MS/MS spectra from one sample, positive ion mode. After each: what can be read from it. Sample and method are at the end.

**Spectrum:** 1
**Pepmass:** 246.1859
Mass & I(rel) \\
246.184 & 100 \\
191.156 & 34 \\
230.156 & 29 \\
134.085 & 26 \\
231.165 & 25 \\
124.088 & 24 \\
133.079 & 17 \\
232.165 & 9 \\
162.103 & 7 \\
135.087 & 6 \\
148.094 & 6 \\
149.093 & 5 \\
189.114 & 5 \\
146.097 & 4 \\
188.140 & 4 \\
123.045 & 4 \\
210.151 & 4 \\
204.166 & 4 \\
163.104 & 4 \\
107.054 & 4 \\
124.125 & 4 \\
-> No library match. No confident formula. Fragments with one fitting formula: 146.097 C10H12N+. Observed at 6.7 min.

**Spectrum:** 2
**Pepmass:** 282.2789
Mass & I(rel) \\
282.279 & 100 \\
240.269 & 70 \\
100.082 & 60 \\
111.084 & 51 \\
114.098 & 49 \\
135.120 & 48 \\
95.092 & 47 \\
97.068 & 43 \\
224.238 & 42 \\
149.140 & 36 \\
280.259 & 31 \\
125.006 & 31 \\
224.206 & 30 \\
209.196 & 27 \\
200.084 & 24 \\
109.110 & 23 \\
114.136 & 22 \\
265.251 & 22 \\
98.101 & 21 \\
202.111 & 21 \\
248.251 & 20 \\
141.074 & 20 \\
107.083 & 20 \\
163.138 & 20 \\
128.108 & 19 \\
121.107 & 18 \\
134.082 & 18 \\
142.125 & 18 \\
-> Best ion formula, uncertain: C18H36NO+. Some main peaks are unassigned, so the spectrum may be mixed. Observed at 7.3 min.

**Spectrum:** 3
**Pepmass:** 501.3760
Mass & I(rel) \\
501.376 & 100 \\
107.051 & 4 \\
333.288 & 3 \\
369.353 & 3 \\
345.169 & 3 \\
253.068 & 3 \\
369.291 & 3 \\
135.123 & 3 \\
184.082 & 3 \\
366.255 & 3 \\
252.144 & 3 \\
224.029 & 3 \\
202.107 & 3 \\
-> Best ion formula, uncertain: C26H54NaO7+. Another ion of the same compound would help confirm this. Observed at 7.4 min.

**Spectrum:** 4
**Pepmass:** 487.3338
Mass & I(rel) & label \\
375.209 & 100 & C22H32O3P+ \\
319.145 & 79 & C18H24O3P+ \\
263.083 & 38 &  \\
376.211 & 23 &  \\
320.148 & 11 &  \\
431.271 & 11 & C26H40O3P+ \\
432.268 & 5 &  \\
377.213 & 4 &  \\
264.091 & 4 &  \\
485.389 & 3 &  \\
179.073 & 2 &  \\
321.126 & 2 &  \\
223.096 & 2 &  \\
205.162 & 2 &  \\
187.053 & 2 &  \\
169.044 & 2 &  \\
265.065 & 2 &  \\
199.148 & 1 &  \\
137.100 & 1 &  \\
417.288 & 1 &  \\
235.095 & 1 &  \\
107.089 & 1 &  \\
227.176 & 1 &  \\
311.264 & 1 &  \\
375.131 & 1 &  \\
443.329 & 1 &  \\
203.058 & 1 &  \\
469.402 & 1 &  \\
-> Likely formula C30H47O3P ([M+H]+, ion C30H48O3P+). Likely class: Benzene and substituted derivatives. A better scan would help confirm this. Confidence 0.74. Observed at 8.6 min.
Ranked candidates for C30H47O3P [M+H]+: CCP(=O)(Oc1ccc(C(C)(C)C)cc1C(C)(C)C)Oc1ccc(C(C)(C)C)cc1C(C)(C)C (in silico) 10%; bis(2,4-ditert-butylphenyl) ethyl phosphite, CCOP(Oc1ccc(C(C)(C)C)cc1C(C)(C)C)Oc1ccc(C(C)(C)C)cc1C(C)(C)C 4%; bis(2,4-ditert-butyl-6-methylphenyl) hydrogen phosphite, Cc1cc(C(C)(C)C)cc(C(C)(C)C)c1OP(O)Oc1c(C)cc(C(C)(C)C)cc1C(C)(C)C 3%; something else 83%

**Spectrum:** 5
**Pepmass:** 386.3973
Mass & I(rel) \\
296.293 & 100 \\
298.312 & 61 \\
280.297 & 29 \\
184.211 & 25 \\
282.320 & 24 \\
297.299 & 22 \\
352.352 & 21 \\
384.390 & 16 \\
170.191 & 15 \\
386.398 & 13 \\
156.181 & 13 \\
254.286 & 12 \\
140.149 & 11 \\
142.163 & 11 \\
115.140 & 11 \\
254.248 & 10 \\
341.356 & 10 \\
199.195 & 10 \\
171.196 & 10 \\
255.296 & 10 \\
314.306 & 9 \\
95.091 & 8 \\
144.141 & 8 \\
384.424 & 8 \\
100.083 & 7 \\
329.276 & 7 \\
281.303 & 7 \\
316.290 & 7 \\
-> Best ion formula, uncertain: C24H52NO2+. Some main peaks are unassigned, so the spectrum may be mixed. Observed at 9.0 min.

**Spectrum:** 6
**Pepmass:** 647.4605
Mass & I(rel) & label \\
535.334 & 100 & C34H48O3P+ \\
536.336 & 42 &  \\
591.401 & 35 & C38H56O3P+ \\
592.403 & 14 &  \\
479.265 & 14 &  \\
537.335 & 10 &  \\
537.304 & 9 &  \\
481.263 & 9 &  \\
425.186 & 8 &  \\
423.209 & 7 & C26H32O3P+ \\
328.349 & 5 &  \\
647.452 & 5 &  \\
385.229 & 5 &  \\
281.169 & 4 &  \\
607.428 & 4 &  \\
602.497 & 3 &  \\
330.176 & 3 &  \\
591.329 & 3 &  \\
592.288 & 3 &  \\
257.196 & 3 &  \\
585.427 & 3 &  \\
496.269 & 3 &  \\
429.055 & 3 &  \\
569.441 & 3 &  \\
-> Tentatively Irgafos 168, CC(C)(C)c1ccc(OP(Oc2ccc(C(C)(C)C)cc2C(C)(C)C)Oc2ccc(C(C)(C)C)cc2C(C)(C)C)c(C(C)(C)C)c1 or a related isomer (C42H63O3P, [M+H]+). Confidence 0.62. Observed at 10.0 min.
Ranked candidates for C42H63O3P [M+H]+: Irgafos 168, CC(C)(C)c1ccc(OP(Oc2ccc(C(C)(C)C)cc2C(C)(C)C)Oc2ccc(C(C)(C)C)cc2C(C)(C)C)c(C(C)(C)C)c1 37%; tris(3,5-ditert-butylphenyl) phosphite, CC(C)(C)c1cc(OP(Oc2cc(C(C)(C)C)cc(C(C)(C)C)c2)Oc2cc(C(C)(C)C)cc(C(C)(C)C)c2)cc(C(C)(C)C)c1 6%; something else 57%

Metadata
Organisms in the study include: Trachymyrmex septentrionalis, Trichoderma sp. JKS1884
Instrument: maXis
Study design: Fungus gardens of the fungus-growing ant Trachymyrmex septentrionalis were treated with Trichoderma sp. JKS1884 or PBS control or left untreated (dry), with or without ants. Fungus garden and ant extracts were sampled at day 0, 2 and 4 to follow metabolite changes during colonization.
Material: ants
Extract: dichloromethane:methanol 2:1
Treatment: Trichoderma sp. JKS1884
Time: day 2
Study: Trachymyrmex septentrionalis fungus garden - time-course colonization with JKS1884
